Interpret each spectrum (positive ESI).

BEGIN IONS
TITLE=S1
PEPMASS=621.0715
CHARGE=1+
69.0342 5 C4H5O+
81.0340 8 C5H5O+
97.0288 4 C5H5O2+
109.0286 12 C6H5O2+
127.0389 11
139.0388 13 C7H7O3+
153.0182 32 C7H5O4+
171.0289 7 C7H7O5+
193.0134 14 C9H5O5+
221.0079 100
239.0187 6 C10H7O7+
315.0724 4
365.0485 5
431.0250 7 C19H11O12+
459.0186 5 C20H11O13+
477.0278 5
603.0631 4 C26H19O17+
621.0764 13 C26H21O18+ precursor
END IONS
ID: Tentative composition C26H21O18+. Elutes at 238 s.

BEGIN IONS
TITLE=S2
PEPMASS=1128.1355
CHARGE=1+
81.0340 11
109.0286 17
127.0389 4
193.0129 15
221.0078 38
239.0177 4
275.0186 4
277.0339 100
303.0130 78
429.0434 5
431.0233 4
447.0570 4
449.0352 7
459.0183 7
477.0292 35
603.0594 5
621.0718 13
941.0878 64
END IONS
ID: Small ions: 109.0286 C6H5O2+, 81.0340 C5H5O+. No confident formula. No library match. Elutes at 239 s.

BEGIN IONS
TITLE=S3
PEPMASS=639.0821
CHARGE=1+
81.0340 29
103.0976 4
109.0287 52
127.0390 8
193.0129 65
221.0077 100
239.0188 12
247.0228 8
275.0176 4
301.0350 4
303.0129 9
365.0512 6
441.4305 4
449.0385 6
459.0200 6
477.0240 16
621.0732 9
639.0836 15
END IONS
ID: Small ions: 109.0287 C6H5O2+, 81.0340 C5H5O+. No confident formula. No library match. Elutes at 239 s.

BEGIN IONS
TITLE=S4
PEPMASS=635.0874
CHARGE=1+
69.0342 12 C4H5O+
81.0340 16 C5H5O+
109.0286 20 C6H5O2+
127.0391 34
153.0181 100 C7H5O4+
203.0335 6 C11H7O4+
221.0078 18
231.0285 6 C12H7O5+
247.0236 6 C12H7O6+
249.0387 6 C12H9O6+
275.0175 24
293.0296 7 C13H9O8+
297.0598 18 C13H13O8+
303.0137 14
321.0238 19 C14H9O9+
337.3167 6
339.0327 18
617.0829 5
END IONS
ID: Ion C27H23O18+, likely [M+H]+ of C27H22O18; structure open. Elutes at 244 s.
Candidates, with the chance of each: Corilagin, O=C(OC1OC2COC(=O)c3cc(O)c(O)c(O)c3-c3c(cc(O)c(O)c3O)C(=O)OC(C2O)C1O)c1cc(O)c(O)c(O)c1 as [M+H]+ 0.10; O=C(O)CC1C(=O)OC2C(CO)OC(OC(=O)c3cc(O)c(O)c(O)c3)C(OC(=O)c3c(O)c(O)cc4c3C1C(O)C(=O)O4)C2O as [M+H-H2O]+ 0.09; O=C(OC1OC(CO)C(O)C2OC(=O)c3cc(O)c(O)c(c3O)-c3c(O)c(O)cc(c3O)C(=O)OC12)c1cc(O)c(O)c(O)c1 as [M+H]+ 0.04; Hippomannin A, O=CC(OC(=O)c1cc(O)c(O)c(O)c1)C(O)C1OC(=O)c2cc(O)c(O)c(O)c2-c2c(cc(O)c(O)c2O)C(=O)OCC1O as [M+H]+ 0.04; O=C1CC(C(=O)O)C2c3c(cc(O)c(O)c3O)C(=O)OC3C(OC(=O)c4cc(O)c(O)c(O)c4)OC(CO)C(OC(=O)C2O1)C3O as [M+H-H2O]+ 0.04; none of these 0.69

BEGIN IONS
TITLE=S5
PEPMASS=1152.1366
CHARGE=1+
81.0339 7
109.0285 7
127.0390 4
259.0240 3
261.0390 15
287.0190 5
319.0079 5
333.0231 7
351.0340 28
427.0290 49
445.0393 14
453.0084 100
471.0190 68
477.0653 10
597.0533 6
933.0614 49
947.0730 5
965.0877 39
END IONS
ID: Small ions: 109.0285 C6H5O2+, 81.0339 C5H5O+. No confident formula. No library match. Elutes at 250 s.

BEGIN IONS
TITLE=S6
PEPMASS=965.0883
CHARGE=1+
69.0340 5 C4H5O+
81.0340 10 C5H5O+
109.0287 6 C6H5O2+
127.0396 5
185.0084 5 C7H5O6+
259.0231 6 C13H7O6+
261.0392 19 C13H9O6+
287.0181 7
319.0084 5
333.0249 4
351.0332 19
427.0285 51 C20H11O11+
435.0007 6
445.0408 7 C20H13O12+
453.0084 100
471.0188 46 C21H11O13+
477.0659 7 C21H17O13+
933.0601 7 C41H25O26+
END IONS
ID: Tentative composition C42H29O27+. Elutes at 250 s.

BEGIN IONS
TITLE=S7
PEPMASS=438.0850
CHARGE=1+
153.0183 27 C7H5O4+
165.0545 12 C9H9O3+
166.0624 14 C9H10O3+•
195.0289 8 C9H7O5+
261.0221 7 C13H9O4S+
263.0370 5 C13H11O4S+
275.0368 5 C14H11O4S+
286.0738 7 C12H16NO5S+
289.0160 8 C14H9O5S+
303.0312 21 C15H11O5S+
331.0268 24 C16H11O6S+
349.0372 100 C16H13O7S+
357.0424 8 C18H13O6S+
367.0480 19 C16H15O8S+
375.0544 8 C18H15O7S+
385.0373 6 C19H13O7S+
421.0582 23 C19H17O9S+
438.0853 13 C19H20NO9S+ precursor
END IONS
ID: Tentative composition C19H20NO9S+. Elutes at 251 s.

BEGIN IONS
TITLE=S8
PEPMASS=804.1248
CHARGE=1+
81.0339 6 C5H5O+
108.0446 5
109.0287 6 C6H5O2+
127.0389 4
153.0181 83 C7H5O4+
171.0286 4
277.0339 100 C13H9O7+
297.0607 8 C13H13O8+
303.0131 26
305.0296 3
321.0234 4 C14H9O9+
331.0073 7
429.0446 5 C20H13O11+
617.0759 13 C27H21O17+
END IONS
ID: [M+NH4]+ of C34H26O22; a weak lead is O=C(OC1OC2COC(=O)c3cc(O)c(O)c(O)c3-c3c(cc(O)c(O)c3O)C(=O)OC(C2O)C1OC(=O)c1cc(O)c(O)c(O)c1)c1cc(O)c(O)c(O)c1 or something close to it. Elutes at 252 s.

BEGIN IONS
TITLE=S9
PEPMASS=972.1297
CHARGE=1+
69.0341 5 C4H5O+
81.0340 17 C5H5O+
109.0286 17 C6H5O2+
127.0389 10
203.0336 4 C11H7O4+
221.0081 10
247.0236 5 C12H7O6+
249.0391 11 C12H9O6+
275.0180 10 C13H7O7+
277.0339 100 C13H9O7+
293.0287 11 C13H9O8+
303.0131 91
321.0236 32 C14H9O9+
339.0342 37 C14H11O10+
447.0554 4 C20H15O12+
465.0663 6 C20H17O13+
483.0763 4
785.0820 63 C34H25O22+
END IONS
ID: [M+NH4]+ of C41H30O27; a weak lead is O=C(O)CC1C(=O)Oc2c(O)c(O)cc3c2C1C(O)C(=O)OC1C2COC(=O)c4cc(O)c(O)c(O)c4-c4c(cc(O)c(O)c4O)C(=O)OC1C(OC3=O)C(OC(=O)c1cc(O)c(O)c(O)c1)O2 or something close to it. Class: Tannins. Elutes at 253 s.
Candidates for C41H30O27 [M+NH4]+, with the chance of each: Chebulagic acid, O=C(O)CC1C(=O)OC2C3COC(=O)c4cc(O)c(O)c(O)c4-c4c(cc(O)c(O)c4O)C(=O)OC2C(OC(=O)c2cc(O)c(O)c4c2C1C(O)C(=O)O4)C(OC(=O)c1cc(O)c(O)c(O)c1)O3 0.30; O=COCC1C(=O)OC2C3COC(=O)c4cc(O)c(O)c(O)c4-c4c(cc(O)c(O)c4O)C(=O)OC2C(OC(=O)c2cc(O)c(O)c4c2C1C(O)C(=O)O4)C(OC(=O)c1cc(O)c(O)c(O)c1)O3 0.07; O=C(O)CC1C(=O)OC2C3COC(=O)c4cc(c(O)c(O)c4O)-c4c(cc(O)c(O)c4O)C(=O)OC2C(OC(=O)c2cc(O)c(O)c4c2C1C(O)C(=O)O4)C(OC(=O)c1cc(O)c(O)c(O)c1)O3 0.07; O=C(O)CC1C(=O)OC2C3COC(=O)c4cc(O)c(O)c(O)c4-c4c(cc(O)c(O)c4O)C(=O)OC2C(OC(=O)c2cc(O)c(O)c4c2C1C(C(=O)O)O4)C(OC(=O)c1cc(O)c(O)c(O)c1)O3 0.07; O=C(O)CC1C(=O)Oc2c(O)c(O)cc3c2C1C(O)C(=O)OC1C2COC(=O)c4cc(O)c(O)c(O)c4-c4c(cc(O)c(O)c4O)C(=O)OC1C(OC3=O)C(OC(=O)c1cc(O)c(O)c(O)c1)O2 0.07; none of these 0.42

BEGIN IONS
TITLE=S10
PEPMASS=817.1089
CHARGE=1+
81.0340 12 C5H5O+
97.0288 9 C5H5O2+
109.0286 14 C6H5O2+
127.0393 16
221.0082 8
231.0281 7 C12H7O5+
247.0230 33 C12H7O6+
249.0402 8 C12H9O6+
253.0338 10 C11H9O7+
263.0545 6 C13H11O6+
275.0180 51 C13H7O7+
277.0340 100 C13H9O7+
289.0334 10 C14H9O7+
293.0278 20
303.0132 62
307.0442 39 C14H11O8+
335.0384 17
353.0495 58 C15H13O10+
END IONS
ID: Ion C35H29O23+, likely [M+H]+ of C35H28O23; structure open. Class: Tannins. Elutes at 253 s.

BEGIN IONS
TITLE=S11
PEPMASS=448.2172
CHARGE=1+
57.0342 5 C3H5O+
71.0498 49 C4H7O+
75.0445 5 C3H7O2+
83.0495 5 C5H7O+
85.0289 100 C4H5O2+
97.0285 4 C5H5O2+
111.0442 5 C6H7O2+
127.0391 9
129.0546 83 C6H9O3+
145.0493 12 C6H9O4+
147.0651 35 C6H11O4+
153.0182 16 C7H5O4+
163.0600 5 C6H11O5+
164.0914 9 C6H14NO4+
171.0289 3
297.0594 3
315.0706 4
END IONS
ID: [M+NH4]+ of C20H30O10; a weak lead is CC1OC(OC2C(O)C(CO)OC(OCCc3ccccc3)C2O)C(O)C(O)C1O or something close to it. Elutes at 255 s.
Candidates for C20H30O10 [M+NH4]+, with the chance of each: 2-Phenylethyl D-rutinoside, CC1OC(OCC2OC(OCCc3ccccc3)C(O)C(O)C2O)C(O)C(O)C1O 0.30; CC1OC(OC2C(O)C(CO)OC(OCCc3ccccc3)C2O)C(O)C(O)C1O 0.05; CC1OC(OC2C(OCCc3ccccc3)OC(CO)C(O)C2O)C(O)C(O)C1O 0.04; none of these 0.61

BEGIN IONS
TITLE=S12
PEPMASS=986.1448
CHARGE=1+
81.0340 11 C5H5O+
109.0286 14 C6H5O2+
127.0389 5
221.0078 3
235.0234 22 C11H7O6+
247.0232 4
253.0338 7 C11H9O7+
275.0181 7 C13H7O7+
277.0339 100 C13H9O7+
289.0337 5 C14H9O7+
303.0131 67
307.0444 14 C14H11O8+
321.0241 6 C14H9O9+
335.0392 19 C15H11O9+
353.0499 6 C15H13O10+
447.0569 4 C20H15O12+
479.0815 4 C21H19O13+
799.0974 49 C35H27O22+
END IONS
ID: [M+NH4]+ of C42H32O27; a weak lead is COC(=O)CC1C(=O)OC2C3COC(=O)c4cc(O)c(O)c(O)c4-c4c(cc(O)c(O)c4O)C(=O)OC2C(OC(=O)c2cc(O)c(O)c4c2C1C(O)C(=O)O4)C(OC(=O)c1cc(O)c(O)c(O)c1)O3 or something close to it. Class: Tannins. Elutes at 256 s.
Candidates for C42H32O27 [M+NH4]+, with the chance of each: COC(=O)CC1C(=O)OC2C3COC(=O)c4cc(O)c(O)c(O)c4-c4c(cc(O)c(O)c4O)C(=O)OC2C(OC(=O)c2cc(O)c(O)c4c2C1C(O)C(=O)O4)C(OC(=O)c1cc(O)c(O)c(O)c1)O3 0.32; C=C1OC(C(=O)O)C(C(=CC(=O)O)C(=O)OC2C3COC(=O)c4cc(O)c(O)c(O)c4-c4c(cc(O)c(O)c4O)C(=O)OC2C(O)C(OC(=O)c2cc(O)c(O)c(O)c2)O3)c2c1cc(O)c(O)c2O 0.06; O=COCC1C(=O)OC2C3COC(=O)c4cc(O)c(O)c(O)c4-c4c(cc(O)c(O)c4O)C(=O)COC2C(OC(=O)c2cc(O)c(O)c4c2C1C(O)C(=O)O4)C(OC(=O)c1cc(O)c(O)c(O)c1)O3 0.04; none of these 0.58

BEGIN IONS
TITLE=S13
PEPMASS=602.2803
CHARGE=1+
151.0751 4 C9H11O2+
161.0595 4
163.0752 22 C10H11O2+
167.0701 100 C9H11O3+
177.0908 6 C11H13O2+
179.0700 6 C10H11O3+
181.0857 8 C10H13O3+
187.0751 4
193.0857 32 C11H13O3+
233.1168 8 C14H17O3+
237.1119 6 C13H17O4+
251.1278 4
323.1268 6 C20H19O4+
355.1534 26
387.1794 18
405.1904 33 C22H29O7+
END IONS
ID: [M+NH4]+ of C28H40O13; a weak lead is COc1cc(CC(CO)C(COC2OC(CO)C(O)C(O)C2O)Cc2cc(OC)c(O)c(OC)c2)cc(OC)c1O or something close to it. Class: Lignan glycosides. Elutes at 256 s.
Candidates for C28H40O13 [M+NH4]+, with the chance of each: COc1cc(CC(CO)C(COC2OC(CO)C(O)C(O)C2O)Cc2cc(OC)c(O)c(OC)c2)cc(OC)c1O 0.23; COCC(Cc1cc(OC)c(O)c(OC)c1)C(COC1OC(CO)C(O)C(O)C1O)Cc1cc(O)c(O)c(OC)c1 0.04; COc1cc(CC(CO)C(CO)Cc2cc(OC)c(OC3OC(CO)C(O)C(O)C3O)c(OC)c2)cc(OC)c1O 0.03; none of these 0.70

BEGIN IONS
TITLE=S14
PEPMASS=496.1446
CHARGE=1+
56.0044 4
97.0290 5 C5H5O2+
101.9671 4
127.0390 8
148.1270 4
153.0180 100 C7H5O4+
168.8128 5
170.0904 4
171.0288 25 C7H7O5+
297.0600 27 C13H13O8+
315.0705 33 C13H15O9+
END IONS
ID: [M+NH4]+ of C22H22O12; a weak lead is O=C(O)C=Cc1ccc(OC2OC(COC(=O)c3cc(O)c(O)c(O)c3)C(O)C(O)C2O)cc1 or something close to it. Elutes at 256 s.
Candidates for C22H22O12 [M+NH4]+, with the chance of each: O=C(O)C=Cc1ccc(OC2OC(COC(=O)c3cc(O)c(O)c(O)c3)C(O)C(O)C2O)cc1 0.34; none of these 0.66

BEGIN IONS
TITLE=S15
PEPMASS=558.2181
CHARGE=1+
127.0393 5
153.0181 100 C7H5O4+
171.0285 22 C7H7O5+
191.1064 4
209.1174 7 C12H17O3+
227.1275 13 C12H19O4+
297.0590 12
315.0708 33 C13H15O9+
END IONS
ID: [M+NH4]+ of C25H32O13; a weak lead is CC(C=CCC1C(=O)CCC1CC(=O)O)OC1OC(COC(=O)c2cc(O)c(O)c(O)c2)C(O)C(O)C1O or something close to it. Class: Fatty Acyls. Elutes at 259 s.
Candidates for C25H32O13 [M+NH4]+, with the chance of each: O=C(O)CC1CCC(=O)C1CC=CCCOC1OC(COC(=O)c2cc(O)c(O)c(O)c2)C(O)C(O)C1O 0.16; CC(C=CCC1C(=O)CCC1CC(=O)O)OC1OC(COC(=O)c2cc(O)c(O)c(O)c2)C(O)C(O)C1O 0.04; none of these 0.80

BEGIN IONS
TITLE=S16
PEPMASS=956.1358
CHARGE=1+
82.8697 5
153.0180 100 C7H5O4+
171.0287 8 C7H7O5+
205.0478 6
277.0351 25 C13H9O7+
303.0133 100
337.3335 8
337.3688 8
370.2755 5
END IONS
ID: [M+NH4]+ of C41H30O26; a weak lead is Tellimagrandin II, O=C(OC1OC2COC(=O)c3cc(O)c(O)c(O)c3-c3c(cc(O)c(O)c3O)C(=O)OC2C(OC(=O)c2cc(O)c(O)c(O)c2)C1OC(=O)c1cc(O)c(O)c(O)c1)c1cc(O)c(O)c(O)c1 or something close to it. Class: Tannins. Elutes at 263 s.
Candidates for C41H30O26 [M+NH4]+, with the chance of each: Tellimagrandin II, O=C(OC1OC2COC(=O)c3cc(O)c(O)c(O)c3-c3c(cc(O)c(O)c3O)C(=O)OC2C(OC(=O)c2cc(O)c(O)c(O)c2)C1OC(=O)c1cc(O)c(O)c(O)c1)c1cc(O)c(O)c(O)c1 0.33; Nupharin A, O=C(OCC1OC(OC(=O)c2cc(O)c(O)c(O)c2)C(OC(=O)c2cc(O)c(O)c(O)c2)C2OC(=O)c3cc(O)c(O)c(O)c3-c3c(cc(O)c(O)c3O)C(=O)OC12)c1cc(O)c(O)c(O)c1 0.17; Punicafolin, O=C(OC1OC2COC(=O)c3cc(O)c(O)c(O)c3-c3c(cc(O)c(O)c3O)C(=O)OC(C2OC(=O)c2cc(O)c(O)c(O)c2)C1OC(=O)c1cc(O)c(O)c(O)c1)c1cc(O)c(O)c(O)c1 0.05; O=C1C(O)=CC2C(=O)OC3C(OC(=O)c4cc(O)c(O)c(O)c4)OC(COC(=O)c4cc(O)c(O)c(O)c4)C(OC(=O)c4cc(O)c(O)c(O)c4C2=C1O)C3OC(=O)c1cc(O)c(O)c(O)c1 0.04; none of these 0.41

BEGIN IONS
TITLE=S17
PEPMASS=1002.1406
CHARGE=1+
81.0339 14 C5H5O+
109.0285 15 C6H5O2+
223.0234 7 C10H7O6+
253.0347 8 C11H9O7+
261.0386 31 C13H9O6+
263.0186 9 C12H7O7+
277.0339 100 C13H9O7+
291.0123 7
293.0311 7
303.0132 54
305.0283 17 C14H9O8+
323.0396 9 C14H11O9+
333.0217 29
337.0188 6 C14H9O10+
337.3321 8
351.0347 10 C15H11O10+
745.7726 6
815.0916 61 C35H27O23+
END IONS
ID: Ion C42H36NO28+, likely [M+NH4]+ of C42H32O28; structure open. Class: Tannins. Elutes at 267 s.

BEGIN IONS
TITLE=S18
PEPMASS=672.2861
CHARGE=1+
87.0445 3
115.0391 10 C5H7O3+
133.0496 9 C5H9O4+
137.0596 6 C8H9O2+
151.0753 19 C9H11O2+
163.0750 10 C10H11O2+
177.0907 10 C11H13O2+
189.0904 7 C12H13O2+
221.1165 4 C13H17O3+
255.1015 3
285.1108 4
287.1276 23 C17H19O4+
311.1286 6 C19H19O4+
313.1431 26 C19H21O4+
331.1535 100 C19H23O5+
343.1532 11 C20H23O5+
END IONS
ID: [M+NH4]+ of C31H42O15; a weak lead is COc1cc(C2Oc3c(OC)cc(CCCO)cc3C2COC2OC(COC3OCC(O)(CO)C3O)C(O)C(O)C2O)ccc1O or something close to it. Class: 2-arylbenzofuran flavonoids. Elutes at 270 s.
Candidates for C31H42O15 [M+NH4]+, with the chance of each: COc1cc(C2Oc3c(OC)cc(CCCO)cc3C2COC2OC(COC3OCC(O)(CO)C3O)C(O)C(O)C2O)ccc1O 0.14; COc1cc(C2Oc3c(OC)cc(CCCO)cc3C2CO)ccc1OC1OC(COC2OCC(O)(CO)C2O)C(O)C(O)C1O 0.04; none of these 0.82

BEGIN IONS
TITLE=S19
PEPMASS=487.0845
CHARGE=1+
54.0446 2
94.0903 2
153.0181 4 C7H5O4+
162.8048 3
163.8718 2
185.0422 16 C6H10NaO5+
300.3294 2
324.0232 7 C15H9NaO7+•
325.0311 20 C15H10NaO7+
331.0429 2 C14H12NaO8+
487.0846 100 C21H20NaO12+ precursor
END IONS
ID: [M+Na]+ of C21H20O12; a weak lead is Hyperoside, O=c1c(OC2OC(CO)C(O)C(O)C2O)c(-c2ccc(O)c(O)c2)oc2cc(O)cc(O)c12 or something close to it. Class: Flavonoids. Elutes at 273 s.
Candidates for C21H20O12 [M+Na]+, with the chance of each: Hyperoside, O=c1c(OC2OC(CO)C(O)C(O)C2O)c(-c2ccc(O)c(O)c2)oc2cc(O)cc(O)c12 0.62; Isoquercitroside, O=c1c(OC2OC(C(O)CO)C(O)C2O)c(-c2ccc(O)c(O)c2)oc2cc(O)cc(O)c12 0.08; none of these 0.30

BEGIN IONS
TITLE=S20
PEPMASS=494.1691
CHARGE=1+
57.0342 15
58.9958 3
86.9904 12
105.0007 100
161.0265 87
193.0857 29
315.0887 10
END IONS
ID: Formula candidates: C20H32NO11S+ (score 0.43, explains 70%). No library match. Elutes at 276 s.

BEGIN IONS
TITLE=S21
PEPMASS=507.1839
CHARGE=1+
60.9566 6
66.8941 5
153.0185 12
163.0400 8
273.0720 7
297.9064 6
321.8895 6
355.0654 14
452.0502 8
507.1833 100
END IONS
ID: Tentative composition C23H32NaO11+. Elutes at 280 s.

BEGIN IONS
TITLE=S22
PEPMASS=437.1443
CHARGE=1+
107.0494 100 C7H7O+
149.0598 4 C9H9O2+
151.0389 8 C8H7O3+
181.0495 6 C9H9O4+
193.0494 12 C10H9O4+
211.0599 20 C10H11O5+
235.0600 22 C12H11O5+
247.0599 6 C13H11O5+
259.0596 6 C14H11O5+
275.0909 7 C15H15O5+
277.0702 6 C14H13O6+
287.0912 21 C16H15O5+
299.0915 12 C17H15O5+
317.1017 20 C17H17O6+
341.1017 26 C19H17O6+
353.1015 33 C20H17O6+
365.1017 13 C21H17O6+
383.1114 6 C21H19O7+
END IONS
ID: [M+H]+ of C21H24O10; probably Nothofagin, O=C(CCc1ccc(O)cc1)c1c(O)cc(O)c(C2OC(CO)C(O)C(O)C2O)c1O or a near isomer. Class: Linear 1,3-diarylpropanoids. Elutes at 280 s.
Candidates for C21H24O10 [M+H]+, with the chance of each: Nothofagin, O=C(CCc1ccc(O)cc1)c1c(O)cc(O)c(C2OC(CO)C(O)C(O)C2O)c1O 0.47; Phloridzin, O=C(CCc1ccc(O)cc1)c1c(O)cc(O)cc1OC1OC(CO)C(O)C(O)C1O 0.03; none of these 0.50

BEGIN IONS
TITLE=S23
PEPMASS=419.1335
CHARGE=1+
107.0494 100 C7H7O+
149.0598 6 C9H9O2+
181.0493 8 C9H9O4+
193.0496 11 C10H9O4+
205.0498 4 C11H9O4+
235.0599 38 C12H11O5+
247.0590 9
259.0596 6 C14H11O5+
275.0907 7 C15H15O5+
277.0703 8 C14H13O6+
287.0560 5 C15H11O6+
287.0906 30 C16H15O5+
299.0911 13 C17H15O5+
341.1017 52 C19H17O6+
353.1016 45 C20H17O6+
365.1012 22 C21H17O6+
383.1119 11 C21H19O7+
401.1231 6 C21H21O8+
END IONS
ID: [M+H-H2O]+ of C21H24O10; probably Nothofagin, O=C(CCc1ccc(O)cc1)c1c(O)cc(O)c(C2OC(CO)C(O)C(O)C2O)c1O or a near isomer. Class: Linear 1,3-diarylpropanoids. Elutes at 281 s.
Candidates for C21H24O10 [M+H-H2O]+, with the chance of each: Nothofagin, O=C(CCc1ccc(O)cc1)c1c(O)cc(O)c(C2OC(CO)C(O)C(O)C2O)c1O 0.36; Phloridzin, O=C(CCc1ccc(O)cc1)c1c(O)cc(O)cc1OC1OC(CO)C(O)C(O)C1O 0.04; none of these 0.60

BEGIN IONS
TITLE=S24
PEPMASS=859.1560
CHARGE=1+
81.0341 7 C5H5O+
100.9656 5
127.0388 7
221.0082 14
247.0243 6 C12H7O6+
275.0179 16 C13H7O7+
277.0338 100 C13H9O7+
293.0282 11 C13H9O8+
303.0123 45
321.0244 18 C14H9O9+
337.3363 6
337.3732 11
339.0350 8 C14H11O10+
451.7249 5
712.5557 6
848.5001 5
END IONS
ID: Tentative composition C38H35O23+. Elutes at 282 s.

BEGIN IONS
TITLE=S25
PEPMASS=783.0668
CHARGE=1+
69.0342 8 C4H5O+
81.0341 13 C5H5O+
97.0288 6 C5H5O2+
109.0285 18 C6H5O2+
127.0389 12
219.0282 5 C11H7O5+
263.0172 4
273.0037 4
275.0171 8
277.0049 7
277.0339 100 C13H9O7+
291.0138 6 C13H7O8+
303.0132 99
319.0090 9
337.0180 26 C14H9O10+
463.0504 7 C20H15O13+
682.4194 4
783.0589 5 C34H23O22+ precursor
END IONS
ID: Ion C34H23O22+, likely [M+H]+ of C34H22O22; structure open. Class: Tannins. Elutes at 287 s.

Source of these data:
Species: Boswellia sacra
MS platform: Orbitrap Fusion
Material: flower
Setting: botanical garden, adult live plants
Study: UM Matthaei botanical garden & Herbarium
Tags: Plant peptides
